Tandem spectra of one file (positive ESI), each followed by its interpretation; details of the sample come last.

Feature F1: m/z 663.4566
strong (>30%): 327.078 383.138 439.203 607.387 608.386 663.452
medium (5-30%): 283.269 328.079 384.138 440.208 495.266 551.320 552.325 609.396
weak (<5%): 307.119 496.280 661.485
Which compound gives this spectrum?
[M+H]+ of C42H63O4P, probably Tris(2,4-di-tert-butylphenyl)phosphate, CC(C)(C)c1ccc(OP(=O)(Oc2ccc(C(C)(C)C)cc2C(C)(C)C)Oc2ccc(C(C)(C)C)cc2C(C)(C)C)c(C(C)(C)C)c1. Confidence 0.80. RT = 2033 s.
Annotated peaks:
- m/z 663.452 C42H64O4P+ precursor
- m/z 607.387 C38H56O4P+
- m/z 551.320 C34H48O4P+
- m/z 495.266 C30H40O4P+
- m/z 439.203 C26H32O4P+
- m/z 383.138 C22H24O4P+
Candidates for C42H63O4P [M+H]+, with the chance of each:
- Tris(2,4-di-tert-butylphenyl)phosphate, CC(C)(C)c1ccc(OP(=O)(Oc2ccc(C(C)(C)C)cc2C(C)(C)C)Oc2ccc(C(C)(C)C)cc2C(C)(C)C)c(C(C)(C)C)c1 80%
- not listed 20%

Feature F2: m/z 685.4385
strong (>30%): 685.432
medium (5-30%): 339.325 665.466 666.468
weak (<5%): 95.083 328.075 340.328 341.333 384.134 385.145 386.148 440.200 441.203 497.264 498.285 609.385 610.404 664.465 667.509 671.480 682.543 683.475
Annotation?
Composition C42H63NaO4P+; not identified further. Another ion of the same compound would help confirm this. RT = 2034 s

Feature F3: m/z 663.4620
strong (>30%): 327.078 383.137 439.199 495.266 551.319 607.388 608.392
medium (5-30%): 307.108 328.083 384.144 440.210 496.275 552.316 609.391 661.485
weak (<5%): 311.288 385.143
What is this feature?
[M+H]+ of C42H63O4P, probably Tris(2,4-di-tert-butylphenyl)phosphate, CC(C)(C)c1ccc(OP(=O)(Oc2ccc(C(C)(C)C)cc2C(C)(C)C)Oc2ccc(C(C)(C)C)cc2C(C)(C)C)c(C(C)(C)C)c1. Class: Organic phosphoric acids and derivatives. Confidence 0.72. RT = 2042 s.
Annotated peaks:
- m/z 607.388 C38H56O4P+
- m/z 495.266 C30H40O4P+
- m/z 439.199 C26H32O4P+
- m/z 383.137 C22H24O4P+
Candidates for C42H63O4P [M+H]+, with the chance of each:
- Tris(2,4-di-tert-butylphenyl)phosphate, CC(C)(C)c1ccc(OP(=O)(Oc2ccc(C(C)(C)C)cc2C(C)(C)C)Oc2ccc(C(C)(C)C)cc2C(C)(C)C)c(C(C)(C)C)c1 72%
- not listed 28%

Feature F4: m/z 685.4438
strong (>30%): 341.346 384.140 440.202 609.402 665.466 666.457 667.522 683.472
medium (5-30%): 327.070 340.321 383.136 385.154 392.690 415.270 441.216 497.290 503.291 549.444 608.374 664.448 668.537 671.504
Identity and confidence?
Tentative composition C42H63NaO4P+. Another ion of the same compound would help confirm this. RT = 2043 s

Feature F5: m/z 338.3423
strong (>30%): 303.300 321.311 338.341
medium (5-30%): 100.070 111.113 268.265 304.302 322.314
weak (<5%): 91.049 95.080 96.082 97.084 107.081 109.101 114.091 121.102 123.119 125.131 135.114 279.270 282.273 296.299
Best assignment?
Probably FA 22:1 amide, C22H43NO, as [M+H]+. Confidence 0.79. RT = 2056 s.
Annotated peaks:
- m/z 338.341 C22H44NO+ precursor
- m/z 321.311 C22H41O+
- m/z 303.300 C22H39+
- m/z 279.270 C19H35O+
- m/z 268.265 C17H34NO+
- m/z 125.131 C9H17+
- m/z 121.102 C9H13+
- m/z 114.091 C6H12NO+
- m/z 109.101 C8H13+

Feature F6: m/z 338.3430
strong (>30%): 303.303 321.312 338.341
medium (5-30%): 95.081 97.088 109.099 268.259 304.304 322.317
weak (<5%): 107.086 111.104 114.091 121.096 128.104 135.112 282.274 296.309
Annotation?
Probably FA 22:1 amide, C22H43NO, as [M+H]+. Confidence 0.79. RT = 2059 s.
Annotated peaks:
- m/z 338.341 C22H44NO+ precursor
- m/z 321.312 C22H41O+
- m/z 303.303 C22H39+
- m/z 114.091 C6H12NO+
- m/z 109.099 C8H13+
- m/z 107.086 C8H11+

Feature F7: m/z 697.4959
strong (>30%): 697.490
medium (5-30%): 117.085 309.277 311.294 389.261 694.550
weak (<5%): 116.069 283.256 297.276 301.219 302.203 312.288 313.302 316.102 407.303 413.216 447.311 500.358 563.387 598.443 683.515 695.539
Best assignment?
Fragments with one fitting formula: 116.069 C5H10NO2+. RT = 2060 s

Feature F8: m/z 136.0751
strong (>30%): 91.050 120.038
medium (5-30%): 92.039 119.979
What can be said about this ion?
Tentative composition C8H10NO+. Much of the strong signal is not assigned to this ion. RT = 2412 s

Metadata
Organism: Bacteria (unidentified marine isolate)
Acquired on: micrOTOF-Q II
Medium: A1 liquid medium
Extract: ethyl acetate
Method: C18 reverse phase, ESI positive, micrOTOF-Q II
Material: bacterial culture extract
Insecticidal activity class: B
Data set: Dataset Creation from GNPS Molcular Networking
